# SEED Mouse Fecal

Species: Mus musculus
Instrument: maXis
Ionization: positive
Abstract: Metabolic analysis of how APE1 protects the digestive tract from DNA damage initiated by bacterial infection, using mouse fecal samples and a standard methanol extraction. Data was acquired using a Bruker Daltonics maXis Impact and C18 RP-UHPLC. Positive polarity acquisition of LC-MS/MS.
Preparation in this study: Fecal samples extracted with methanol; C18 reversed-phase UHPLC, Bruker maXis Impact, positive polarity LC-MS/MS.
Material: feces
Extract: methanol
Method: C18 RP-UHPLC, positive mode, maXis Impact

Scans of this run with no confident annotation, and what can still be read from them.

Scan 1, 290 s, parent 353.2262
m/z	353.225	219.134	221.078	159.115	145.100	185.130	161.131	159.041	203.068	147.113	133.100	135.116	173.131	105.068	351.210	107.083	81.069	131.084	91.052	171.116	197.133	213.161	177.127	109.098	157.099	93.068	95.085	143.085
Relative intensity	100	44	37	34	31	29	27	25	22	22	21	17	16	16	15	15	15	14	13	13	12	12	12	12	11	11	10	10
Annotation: Best ion formula, uncertain: C18H34NaO5+. A better scan would help confirm this.
Fragment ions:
- 95.085 C7H11+
- 133.100 C10H13+
- 135.116 C10H15+
- 143.085 C11H11+
- 145.100 C11H13+
- 171.116 C13H15+
- 173.131 C13H17+
- 177.127 C12H17O+
- 197.133 C15H17+
- 213.161 C16H21+
- 219.134 C12H20NaO2+
- 353.225 C18H34NaO5+ (precursor)

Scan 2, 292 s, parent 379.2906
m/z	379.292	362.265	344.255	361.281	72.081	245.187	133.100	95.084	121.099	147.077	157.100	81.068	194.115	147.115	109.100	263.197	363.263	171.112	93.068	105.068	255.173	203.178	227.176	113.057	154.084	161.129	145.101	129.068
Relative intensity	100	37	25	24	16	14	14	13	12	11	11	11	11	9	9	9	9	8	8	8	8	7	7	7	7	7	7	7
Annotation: Neutral losses: NH3 to 362.265. By mass alone: 72.081 C4H10N+. Candidate ion formulas, none certain: C20H40N2NaO3+ (96% of fragment height). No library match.

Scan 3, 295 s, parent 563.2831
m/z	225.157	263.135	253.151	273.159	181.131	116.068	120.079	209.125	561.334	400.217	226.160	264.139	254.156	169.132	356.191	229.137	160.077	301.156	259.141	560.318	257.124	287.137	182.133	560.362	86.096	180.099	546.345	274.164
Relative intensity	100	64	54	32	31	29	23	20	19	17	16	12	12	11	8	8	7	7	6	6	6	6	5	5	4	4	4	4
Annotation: Best ion formula, uncertain: C28H43N4O6S+.
Fragment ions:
- 86.096 C5H12N+
- 120.079 C8H10N+
- 160.077 C7H14NOS+
- 169.132 C9H17N2O+
- 181.131 C10H17N2O+
- 229.137 C11H21N2OS+

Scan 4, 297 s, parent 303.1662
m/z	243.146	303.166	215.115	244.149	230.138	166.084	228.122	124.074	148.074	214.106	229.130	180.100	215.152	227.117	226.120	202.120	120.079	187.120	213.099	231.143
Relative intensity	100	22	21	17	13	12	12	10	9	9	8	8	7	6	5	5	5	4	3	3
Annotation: Candidate ion formulas, none certain: C12H23N4O5+ (96% of fragment height). The first would be C12H22N4O5 as [M+H]+. If C12H23N4O5+: fragments: 243.146 C10H19N4O3+, 230.138 C11H20NO4+, 228.122 C11H18NO4+, 214.106 C10H16NO4+, 180.100 C10H14NO2+, 148.074 C9H10NO+, 124.074 C7H10NO+, 120.079 C8H10N+. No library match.

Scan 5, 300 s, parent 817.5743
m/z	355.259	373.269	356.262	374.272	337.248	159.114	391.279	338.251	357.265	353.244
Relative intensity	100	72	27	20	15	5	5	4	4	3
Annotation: Composition C48H81O10+; not identified further. A better scan would help confirm this.
Fragment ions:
- 159.114 C12H15+
- 337.248 C24H33O+
- 355.259 C24H35O2+
- 373.269 C24H37O3+
- 391.279 C24H39O4+
Ranked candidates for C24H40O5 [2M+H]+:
- Muricholic acid, CC(CCC(=O)O)C1CCC2C3C(O)C(O)C4CC(O)CCC4(C)C3CCC12C: 0.30
- CC(CCC(=O)O)C1CCC2C3C(O)CC4CC(O)CCC4(C)C3C(O)CC12C: 0.07
- something else: 0.63

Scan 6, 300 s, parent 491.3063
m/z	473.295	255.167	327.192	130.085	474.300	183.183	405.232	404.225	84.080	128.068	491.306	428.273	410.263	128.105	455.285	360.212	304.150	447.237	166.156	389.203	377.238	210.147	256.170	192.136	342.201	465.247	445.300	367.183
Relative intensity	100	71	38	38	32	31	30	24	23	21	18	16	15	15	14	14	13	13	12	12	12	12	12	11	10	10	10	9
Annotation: Best ion formula, uncertain: C27H43N2O6+. A better scan would help confirm this.
Fragment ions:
- 84.080 C5H10N+
- 128.068 C6H10NO2+
- 128.105 C7H14NO+
- 130.085 C6H12NO2+
- 166.156 C11H20N+
- 183.183 C11H23N2+
- 192.136 C12H18NO+
- 210.147 C12H20NO2+
- 255.167 C13H23N2O3+
- 304.150 C17H22NO4+
- 360.212 C21H30NO4+
- 367.183 C18H27N2O6+
- 377.238 C21H33N2O4+
- 389.203 C21H29N2O5+
- 405.232 C22H33N2O5+ (C5H10O lost)
- 428.273 C26H38NO4+ (CH5NO2 lost)
- 445.300 C26H41N2O4+ (CH2O2 lost)
- 455.285 C27H39N2O4+ (2 H2O lost)
- 473.295 C27H41N2O5+ (H2O lost)
- 491.306 C27H43N2O6+ (precursor)

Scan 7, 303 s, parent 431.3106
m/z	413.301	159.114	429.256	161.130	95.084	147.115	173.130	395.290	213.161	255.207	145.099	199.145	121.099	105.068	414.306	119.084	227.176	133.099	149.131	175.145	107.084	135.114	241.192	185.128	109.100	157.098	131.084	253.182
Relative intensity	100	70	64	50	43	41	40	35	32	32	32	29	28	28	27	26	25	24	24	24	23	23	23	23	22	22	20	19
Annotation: Tentatively CC(CCC(=O)OCCCO)C1CCC2C3C(O)C(O)C4CC(O)CCC4(C)C3CCC12C or a related isomer (C27H46O6, [M+H-2H2O]+). Likely class: Steroids and steroid derivatives. A better scan would help confirm this.
Fragment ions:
- 95.084 C7H11+
- 105.068 C8H9+
- 107.084 C8H11+
- 109.100 C8H13+
- 119.084 C9H11+
- 121.099 C9H13+
- 131.084 C10H11+
- 133.099 C10H13+
- 135.114 C10H15+
- 145.099 C11H13+
- 147.115 C11H15+
- 149.131 C11H17+
- 159.114 C12H15+
- 161.130 C12H17+
- 173.130 C13H17+
- 199.145 C15H19+
- 213.161 C16H21+
- 227.176 C17H23+
- 241.192 C18H25+
- 255.207 C19H27+
- 395.290 C27H39O2+ (2 H2O lost)
- 413.301 C27H41O3+ (H2O lost)
Ranked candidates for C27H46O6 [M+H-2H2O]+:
- CC(CCC(=O)OCCCO)C1CCC2C3C(O)C(O)C4CC(O)CCC4(C)C3CCC12C: 0.11
- something else: 0.89

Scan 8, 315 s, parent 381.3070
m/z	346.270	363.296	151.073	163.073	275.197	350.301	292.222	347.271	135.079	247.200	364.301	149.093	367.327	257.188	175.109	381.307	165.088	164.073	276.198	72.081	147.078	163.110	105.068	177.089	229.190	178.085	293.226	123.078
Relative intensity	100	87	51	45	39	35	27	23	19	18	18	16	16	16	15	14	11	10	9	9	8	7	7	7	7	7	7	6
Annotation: Composition C22H41N2O3+; not identified further. A better scan would help confirm this.
Fragment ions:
- 72.081 C4H10N+
- 105.068 C8H9+
- 123.078 C8H11O+
- 135.079 C9H11O+
- 147.078 C10H11O+
- 151.073 C9H11O2+
- 163.073 C10H11O2+
- 163.110 C11H15O+
- 175.109 C12H15O+
- 177.089 C11H13O2+
- 178.085 C10H12NO2+
- 229.190 C12H25N2O2+
- 247.200 C12H27N2O3+
- 292.222 C18H30NO2+ (C4H11NO lost)
- 346.270 C22H36NO2+ (H2O + NH3 lost)
- 363.296 C22H39N2O2+ (H2O lost)
- 381.307 C22H41N2O3+ (precursor)

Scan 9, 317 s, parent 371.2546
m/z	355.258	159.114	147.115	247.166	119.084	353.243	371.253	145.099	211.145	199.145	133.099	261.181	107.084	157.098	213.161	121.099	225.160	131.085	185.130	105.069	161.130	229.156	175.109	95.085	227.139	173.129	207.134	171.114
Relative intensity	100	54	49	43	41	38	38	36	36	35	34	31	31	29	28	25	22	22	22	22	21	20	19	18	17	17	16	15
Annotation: Composition C24H35O3+; not identified further. Likely class: Steroids and steroid derivatives. A better scan would help confirm this.
Fragment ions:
- 95.085 C7H11+
- 105.069 C8H9+
- 107.084 C8H11+
- 119.084 C9H11+
- 121.099 C9H13+
- 131.085 C10H11+
- 133.099 C10H13+
- 145.099 C11H13+
- 147.115 C11H15+
- 161.130 C12H17+
- 175.109 C12H15O+
- 185.130 C14H17+
- 199.145 C15H19+
- 211.145 C16H19+
- 213.161 C16H21+
- 229.156 C16H21O+
- 247.166 C16H23O2+
- 261.181 C17H25O2+
- 353.243 C24H33O2+ (H2O lost)
- 371.253 C24H35O3+ (precursor)

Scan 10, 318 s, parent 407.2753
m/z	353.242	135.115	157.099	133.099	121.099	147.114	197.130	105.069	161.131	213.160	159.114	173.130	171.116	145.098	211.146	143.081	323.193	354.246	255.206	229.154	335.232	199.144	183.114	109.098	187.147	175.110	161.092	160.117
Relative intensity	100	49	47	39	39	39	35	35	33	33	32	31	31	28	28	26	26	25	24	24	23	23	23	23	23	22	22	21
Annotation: Ion C24H39O5+, likely [M+H]+ of C24H38O5; structure open. Likely class: Steroids and steroid derivatives. A better scan would help confirm this.
Fragment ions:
- 105.069 C8H9+
- 121.099 C9H13+
- 133.099 C10H13+
- 135.115 C10H15+
- 157.099 C12H13+
- 159.114 C12H15+
- 161.131 C12H17+
- 171.116 C13H15+
- 173.130 C13H17+
- 175.110 C12H15O+
- 183.114 C14H15+
- 187.147 C14H19+
- 197.130 C15H17+
- 211.146 C16H19+
- 335.232 C24H31O+ (H8O4 lost)
- 353.242 C24H33O2+ (3 H2O lost)

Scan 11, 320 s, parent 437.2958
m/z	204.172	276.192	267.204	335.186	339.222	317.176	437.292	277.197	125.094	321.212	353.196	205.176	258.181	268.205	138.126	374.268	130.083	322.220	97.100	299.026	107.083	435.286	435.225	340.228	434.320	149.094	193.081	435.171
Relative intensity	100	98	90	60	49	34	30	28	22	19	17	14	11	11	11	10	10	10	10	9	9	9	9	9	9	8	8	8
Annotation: Best ion formula, uncertain: C24H41N2O5+. A better scan would help confirm this.
Fragment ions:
- 97.100 C7H13+
- 125.094 C8H13O+
- 138.126 C9H16N+
- 149.094 C10H13O+
- 193.081 C6H13N2O5+
- 204.172 C14H22N+
- 267.204 C15H27N2O2+
- 276.192 C17H26NO2+
- 321.212 C18H29N2O3+
- 335.186 C19H27O5+
- 339.222 C18H31N2O4+ (C6H10O lost)
- 374.268 C23H36NO3+ (CH5NO2 lost)

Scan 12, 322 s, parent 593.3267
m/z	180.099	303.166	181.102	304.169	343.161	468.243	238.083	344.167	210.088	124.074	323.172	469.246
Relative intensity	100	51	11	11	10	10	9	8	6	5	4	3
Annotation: Best ion formula, uncertain: C33H45N4O6+. A better scan would help confirm this.
Fragment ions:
- 124.074 C7H10NO+
- 468.243 C26H34N3O5+
Ranked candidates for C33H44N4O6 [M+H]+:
- Urobilinogen, CCC1=C(C)C(Cc2[nH]c(Cc3[nH]c(CC4NC(=O)C(C)=C4CC)c(C)c3CCC(=O)O)c(CCC(=O)O)c2C)NC1=O: 0.30
- CCC1=C(C)C(Cc2[nH]c(Cc3[nH]c(CC4NC(=O)C(CC)=C4C)c(C)c3CCC(=O)O)c(CCC(=O)O)c2C)NC1=O: 0.09
- something else: 0.61

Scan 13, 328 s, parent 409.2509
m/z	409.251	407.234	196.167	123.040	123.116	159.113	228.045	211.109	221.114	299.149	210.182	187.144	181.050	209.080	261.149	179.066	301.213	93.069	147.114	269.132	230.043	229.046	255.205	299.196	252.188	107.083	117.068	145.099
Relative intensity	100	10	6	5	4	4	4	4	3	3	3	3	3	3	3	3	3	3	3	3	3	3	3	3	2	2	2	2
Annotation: By mass alone: 123.116 C9H15+. Formula: undetermined. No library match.

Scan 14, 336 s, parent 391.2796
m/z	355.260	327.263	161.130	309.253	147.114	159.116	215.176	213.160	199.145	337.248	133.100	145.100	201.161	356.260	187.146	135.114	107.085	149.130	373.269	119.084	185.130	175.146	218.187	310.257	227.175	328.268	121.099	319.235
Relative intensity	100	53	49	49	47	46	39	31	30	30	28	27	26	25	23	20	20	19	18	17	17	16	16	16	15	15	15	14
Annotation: Ion C24H39O4+, likely [M+H]+ of C24H38O4; structure open. Likely class: Steroids and steroid derivatives.
Fragment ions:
- 107.085 C8H11+
- 119.084 C9H11+
- 121.099 C9H13+
- 133.100 C10H13+
- 145.100 C11H13+
- 147.114 C11H15+
- 149.130 C11H17+
- 159.116 C12H15+
- 161.130 C12H17+
- 175.146 C13H19+
- 185.130 C14H17+
- 187.146 C14H19+
- 199.145 C15H19+
- 201.161 C15H21+
- 213.160 C16H21+
- 215.176 C16H23+
- 309.253 C23H33+ (CH6O4 lost)
- 327.263 C23H35O+ (CH2O2 + H2O lost)
- 337.248 C24H33O+ (3 H2O lost)
- 355.260 C24H35O2+ (2 H2O lost)
- 373.269 C24H37O3+ (H2O lost)
Ranked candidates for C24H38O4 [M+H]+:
- 3alpha,12beta-Dihydroxy-5beta-chol-9(11)-en-24-oic Acid, CC(CCC(=O)O)C1CCC2C3CCC4CC(O)CCC4(C)C3=CC(O)C12C: 0.30
- 7beta-Hydroxy-12-oxo-5beta-cholan-24-oic Acid, CC(CCC(=O)O)C1CCC2C3C(O)CC4CCCCC4(C)C3CC(=O)C12C: 0.08
- 3a,7k-chenodeoxy-cholic-acid, CC(CCC(=O)O)C1CCC2C3C(=O)CC4CC(O)CCC4(C)C3CCC12C: 0.05
- CC(CC(O)C(=O)O)C1CCC2C3CCC4CCCCC4(C)C3CC(=O)C12C: 0.04
- something else: 0.53

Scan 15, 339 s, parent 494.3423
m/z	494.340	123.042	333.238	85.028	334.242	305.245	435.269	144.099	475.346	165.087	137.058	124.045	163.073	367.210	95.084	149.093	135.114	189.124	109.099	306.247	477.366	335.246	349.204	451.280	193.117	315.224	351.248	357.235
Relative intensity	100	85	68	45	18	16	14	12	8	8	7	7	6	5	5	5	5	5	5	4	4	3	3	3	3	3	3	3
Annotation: Best ion formula, uncertain: C28H48NO6+. A better scan would help confirm this.
Fragment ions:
- 85.028 C4H5O2+
- 95.084 C7H11+
- 123.042 C7H7O2+
- 137.058 C8H9O2+
- 149.093 C10H13O+
- 163.073 C10H11O2+
- 305.245 C20H33O2+
- 333.238 C21H33O3+
- 367.210 C20H31O6+
- 435.269 C25H39O6+ (C3H9N lost)
- 494.340 C28H48NO6+ (precursor)

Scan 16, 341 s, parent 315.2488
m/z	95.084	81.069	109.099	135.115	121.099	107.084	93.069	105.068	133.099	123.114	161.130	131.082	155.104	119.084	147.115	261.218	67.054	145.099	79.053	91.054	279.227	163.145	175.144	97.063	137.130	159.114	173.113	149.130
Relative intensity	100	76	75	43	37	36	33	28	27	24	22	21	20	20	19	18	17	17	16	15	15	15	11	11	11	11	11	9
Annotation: Neutral losses: 2 H2O to 279.227. By mass alone: 67.054 C5H7+. Formula: undetermined. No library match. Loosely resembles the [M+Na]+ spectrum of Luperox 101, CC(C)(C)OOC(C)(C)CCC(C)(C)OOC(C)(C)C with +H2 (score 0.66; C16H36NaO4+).

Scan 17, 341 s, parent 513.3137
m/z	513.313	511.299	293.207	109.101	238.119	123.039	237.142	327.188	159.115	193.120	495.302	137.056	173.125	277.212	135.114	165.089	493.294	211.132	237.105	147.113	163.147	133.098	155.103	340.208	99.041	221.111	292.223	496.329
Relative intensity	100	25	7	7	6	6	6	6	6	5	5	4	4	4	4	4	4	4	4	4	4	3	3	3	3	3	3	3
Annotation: Neutral losses: H2O to 495.302. Candidate ion formulas, none certain: C26H45N2O8+ (87% of fragment height). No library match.

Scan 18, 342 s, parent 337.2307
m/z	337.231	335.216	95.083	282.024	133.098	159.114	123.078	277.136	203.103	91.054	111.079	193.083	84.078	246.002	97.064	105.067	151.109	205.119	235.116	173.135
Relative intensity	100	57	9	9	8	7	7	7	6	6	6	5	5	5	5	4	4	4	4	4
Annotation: By mass alone: 91.054 C7H7+. Candidate ion formulas, none certain: C19H33N2OS+ (48% of fragment height). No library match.

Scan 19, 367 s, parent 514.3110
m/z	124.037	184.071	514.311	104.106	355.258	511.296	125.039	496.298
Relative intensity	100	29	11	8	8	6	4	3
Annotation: Ion C30H44NO6+, likely [M+H]+ of C30H43NO6; structure open. Likely class: Steroids and steroid derivatives.
Fragment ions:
- 104.106 C5H14NO+
- 124.037 C6H6NO2+
- 355.258 C24H35O2+
- 514.311 C30H44NO6+ (precursor)
Ranked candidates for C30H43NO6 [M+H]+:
- CC(CCC(=O)O)C1CCC2C3C(O)CC4CC(OC(=O)c5ccncc5)CCC4(C)C3CC(O)C12C: 0.40
- CC(CCC(=O)O)C1CCC2C3C(O)CC4CC(OC(=O)c5cccnc5)CCC4(C)C3CC(O)C12C (in silico): 0.06
- something else: 0.54
